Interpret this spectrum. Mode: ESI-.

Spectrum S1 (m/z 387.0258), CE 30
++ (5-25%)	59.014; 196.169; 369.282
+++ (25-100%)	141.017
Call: Reads as salt cluster ion (C10H15O10Na4-). Estimated probability 0.83. Eluted at 1382 s.

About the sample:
Species: Caenorhabditis elegans
Acquired on: Thermo Orbitrap ID-X Tribrid
Study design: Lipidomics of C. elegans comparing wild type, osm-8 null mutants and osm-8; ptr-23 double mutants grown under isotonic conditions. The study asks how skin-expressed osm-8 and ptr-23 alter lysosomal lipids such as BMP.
Time: day 1 adult
Method: negative mode lipidomics, C18
Genotype: osm-8(dr170) mutant
Medium: NGM plates with OP50, 51 mM NaCl
Material: whole worms (day 1 adults)
Project: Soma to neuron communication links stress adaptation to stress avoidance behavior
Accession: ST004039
